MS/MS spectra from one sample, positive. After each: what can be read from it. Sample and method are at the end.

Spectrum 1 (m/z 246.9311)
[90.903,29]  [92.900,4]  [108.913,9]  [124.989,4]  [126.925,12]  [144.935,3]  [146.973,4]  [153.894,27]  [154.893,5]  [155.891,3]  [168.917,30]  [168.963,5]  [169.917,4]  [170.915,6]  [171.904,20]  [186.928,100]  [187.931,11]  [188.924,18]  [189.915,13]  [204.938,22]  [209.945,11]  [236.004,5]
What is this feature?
Reads as inorganic or metal-containing ion. Observed at 2.6 min.

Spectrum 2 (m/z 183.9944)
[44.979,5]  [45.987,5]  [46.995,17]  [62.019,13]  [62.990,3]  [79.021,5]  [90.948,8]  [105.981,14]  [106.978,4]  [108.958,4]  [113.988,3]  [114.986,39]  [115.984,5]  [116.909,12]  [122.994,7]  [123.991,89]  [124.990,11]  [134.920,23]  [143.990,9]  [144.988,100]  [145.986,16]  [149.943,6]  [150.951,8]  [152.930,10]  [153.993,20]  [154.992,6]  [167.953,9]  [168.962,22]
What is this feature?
Reads as inorganic or metal-containing ion. Observed at 2.6 min.

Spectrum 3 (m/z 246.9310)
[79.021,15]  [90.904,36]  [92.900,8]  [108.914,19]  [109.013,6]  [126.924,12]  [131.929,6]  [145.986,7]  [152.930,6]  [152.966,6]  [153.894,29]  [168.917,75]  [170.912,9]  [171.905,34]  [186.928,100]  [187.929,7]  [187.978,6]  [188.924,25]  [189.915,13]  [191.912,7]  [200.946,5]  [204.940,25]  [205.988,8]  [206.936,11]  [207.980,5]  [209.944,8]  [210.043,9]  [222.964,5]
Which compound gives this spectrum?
Reads as inorganic or metal-containing ion. Observed at 2.6 min.

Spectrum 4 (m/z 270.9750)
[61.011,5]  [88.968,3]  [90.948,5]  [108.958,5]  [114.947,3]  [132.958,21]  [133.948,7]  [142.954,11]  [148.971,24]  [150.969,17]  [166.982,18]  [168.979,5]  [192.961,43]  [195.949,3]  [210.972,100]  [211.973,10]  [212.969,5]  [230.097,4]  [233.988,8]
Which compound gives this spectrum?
Reads as inorganic or metal-containing ion. Observed at 2.6 min.

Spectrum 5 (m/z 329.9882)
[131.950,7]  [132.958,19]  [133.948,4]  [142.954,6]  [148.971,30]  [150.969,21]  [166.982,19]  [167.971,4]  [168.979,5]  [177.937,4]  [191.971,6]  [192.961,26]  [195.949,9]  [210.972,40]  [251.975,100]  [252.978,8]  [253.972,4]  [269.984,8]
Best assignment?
Reads as inorganic or metal-containing ion. Observed at 2.6 min.

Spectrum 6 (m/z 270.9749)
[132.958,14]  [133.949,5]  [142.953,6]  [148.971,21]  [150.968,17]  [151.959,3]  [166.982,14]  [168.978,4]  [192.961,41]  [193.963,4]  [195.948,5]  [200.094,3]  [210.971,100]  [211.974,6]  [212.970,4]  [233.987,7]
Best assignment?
Reads as inorganic or metal-containing ion. Observed at 2.6 min.

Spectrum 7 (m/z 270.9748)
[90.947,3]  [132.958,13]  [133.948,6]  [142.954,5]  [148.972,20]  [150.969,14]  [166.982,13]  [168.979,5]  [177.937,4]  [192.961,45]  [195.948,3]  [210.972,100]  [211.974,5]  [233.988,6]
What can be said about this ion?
Reads as inorganic or metal-containing ion. Observed at 2.6 min.

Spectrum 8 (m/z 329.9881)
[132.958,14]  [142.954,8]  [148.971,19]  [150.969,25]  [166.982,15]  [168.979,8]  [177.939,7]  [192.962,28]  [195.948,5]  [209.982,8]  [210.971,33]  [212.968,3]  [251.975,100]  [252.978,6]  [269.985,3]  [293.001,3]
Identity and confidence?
Reads as inorganic or metal-containing ion. Observed at 2.7 min.

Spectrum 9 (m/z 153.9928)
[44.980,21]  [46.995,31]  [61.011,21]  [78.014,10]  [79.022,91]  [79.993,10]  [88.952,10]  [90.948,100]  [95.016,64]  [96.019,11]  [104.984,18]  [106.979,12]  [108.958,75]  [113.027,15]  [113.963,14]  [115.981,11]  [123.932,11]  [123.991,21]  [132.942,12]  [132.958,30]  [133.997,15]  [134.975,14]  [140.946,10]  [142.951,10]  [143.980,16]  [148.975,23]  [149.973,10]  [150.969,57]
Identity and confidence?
Reads as inorganic or metal-containing ion. Observed at 2.7 min.

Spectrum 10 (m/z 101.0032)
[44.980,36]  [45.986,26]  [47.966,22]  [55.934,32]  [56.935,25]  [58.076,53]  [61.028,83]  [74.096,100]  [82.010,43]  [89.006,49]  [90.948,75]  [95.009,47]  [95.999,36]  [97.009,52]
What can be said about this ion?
Ion formula probably C2H6NaOS+. This ion alone may not settle the call. Much of the strong signal is not assigned to this ion. Observed at 2.7 min.

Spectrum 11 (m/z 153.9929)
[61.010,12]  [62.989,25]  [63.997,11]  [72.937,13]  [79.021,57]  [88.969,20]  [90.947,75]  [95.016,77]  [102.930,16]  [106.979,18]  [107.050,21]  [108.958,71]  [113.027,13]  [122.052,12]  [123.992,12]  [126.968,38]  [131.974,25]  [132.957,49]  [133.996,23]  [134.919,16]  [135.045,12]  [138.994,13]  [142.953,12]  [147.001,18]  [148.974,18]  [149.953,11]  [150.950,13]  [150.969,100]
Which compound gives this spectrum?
Reads as inorganic or metal-containing ion. Observed at 2.7 min.

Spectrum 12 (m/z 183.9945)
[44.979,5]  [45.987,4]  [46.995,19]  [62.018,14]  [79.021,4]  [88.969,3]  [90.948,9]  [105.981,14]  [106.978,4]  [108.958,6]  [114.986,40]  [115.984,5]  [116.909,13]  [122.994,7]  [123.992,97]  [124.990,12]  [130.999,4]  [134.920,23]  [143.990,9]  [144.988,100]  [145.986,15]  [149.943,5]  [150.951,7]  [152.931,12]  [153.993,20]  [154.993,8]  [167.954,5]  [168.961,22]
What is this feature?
Reads as inorganic or metal-containing ion. Observed at 2.7 min.

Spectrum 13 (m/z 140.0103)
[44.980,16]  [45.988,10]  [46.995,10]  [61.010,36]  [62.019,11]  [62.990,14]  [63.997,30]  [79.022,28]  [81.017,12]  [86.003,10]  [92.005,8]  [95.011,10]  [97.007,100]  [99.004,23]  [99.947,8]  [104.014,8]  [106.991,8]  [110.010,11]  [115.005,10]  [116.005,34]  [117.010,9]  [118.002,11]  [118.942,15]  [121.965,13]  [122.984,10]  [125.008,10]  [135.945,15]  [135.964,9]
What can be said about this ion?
Ion formula probably C2H7NO4P+. Much of the strong signal is not assigned to this ion. Observed at 2.7 min.

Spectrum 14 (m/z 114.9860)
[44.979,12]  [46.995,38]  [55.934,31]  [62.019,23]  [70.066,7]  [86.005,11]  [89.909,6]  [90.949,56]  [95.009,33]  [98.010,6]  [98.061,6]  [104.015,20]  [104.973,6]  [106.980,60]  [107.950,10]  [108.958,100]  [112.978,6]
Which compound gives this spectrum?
Reads as inorganic or metal-containing ion. Observed at 2.7 min.

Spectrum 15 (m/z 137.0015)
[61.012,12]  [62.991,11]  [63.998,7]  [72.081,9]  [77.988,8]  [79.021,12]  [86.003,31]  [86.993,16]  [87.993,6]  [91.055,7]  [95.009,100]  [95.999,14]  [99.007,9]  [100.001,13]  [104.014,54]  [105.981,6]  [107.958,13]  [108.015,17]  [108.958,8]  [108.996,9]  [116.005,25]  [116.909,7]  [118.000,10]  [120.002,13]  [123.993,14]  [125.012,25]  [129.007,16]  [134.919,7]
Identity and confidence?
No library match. No formula scored well. Observed at 2.8 min.

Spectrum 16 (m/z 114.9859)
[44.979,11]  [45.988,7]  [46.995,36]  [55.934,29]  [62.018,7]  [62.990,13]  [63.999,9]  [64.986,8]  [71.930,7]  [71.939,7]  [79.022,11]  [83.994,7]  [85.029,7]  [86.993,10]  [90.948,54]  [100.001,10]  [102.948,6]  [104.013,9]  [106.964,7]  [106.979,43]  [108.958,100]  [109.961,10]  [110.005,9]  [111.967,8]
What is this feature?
Reads as inorganic or metal-containing ion. Observed at 2.8 min.

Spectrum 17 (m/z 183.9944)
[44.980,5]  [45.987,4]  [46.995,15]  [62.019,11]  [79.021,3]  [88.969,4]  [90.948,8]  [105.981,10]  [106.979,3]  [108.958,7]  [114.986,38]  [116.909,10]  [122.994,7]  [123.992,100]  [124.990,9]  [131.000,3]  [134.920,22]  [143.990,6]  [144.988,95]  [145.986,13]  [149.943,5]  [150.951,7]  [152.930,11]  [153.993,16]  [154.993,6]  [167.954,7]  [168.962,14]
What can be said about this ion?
Reads as inorganic or metal-containing ion. Observed at 2.8 min.

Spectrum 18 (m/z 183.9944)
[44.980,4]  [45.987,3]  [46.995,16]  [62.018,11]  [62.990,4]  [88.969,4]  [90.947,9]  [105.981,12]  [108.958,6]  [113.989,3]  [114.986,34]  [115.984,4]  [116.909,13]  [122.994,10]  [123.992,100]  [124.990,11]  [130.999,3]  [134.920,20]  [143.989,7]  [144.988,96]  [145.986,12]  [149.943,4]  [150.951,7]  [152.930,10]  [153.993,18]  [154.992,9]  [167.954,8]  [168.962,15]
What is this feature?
Reads as inorganic or metal-containing ion. Observed at 2.8 min.

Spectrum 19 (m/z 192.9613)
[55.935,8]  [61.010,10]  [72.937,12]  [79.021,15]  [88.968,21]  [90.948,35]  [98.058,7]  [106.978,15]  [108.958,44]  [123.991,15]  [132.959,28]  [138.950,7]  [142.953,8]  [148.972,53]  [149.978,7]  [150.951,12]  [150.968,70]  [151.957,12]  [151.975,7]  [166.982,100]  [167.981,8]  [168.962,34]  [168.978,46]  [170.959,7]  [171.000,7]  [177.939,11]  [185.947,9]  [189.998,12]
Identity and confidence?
Reads as inorganic or metal-containing ion. Observed at 2.8 min.

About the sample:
Organism: Stereospermum acuminatissimum
Study design: Dereplication of iridoid-type compounds in an extract of Stereospermum acuminatissimum using GNPS molecular networking.
Project: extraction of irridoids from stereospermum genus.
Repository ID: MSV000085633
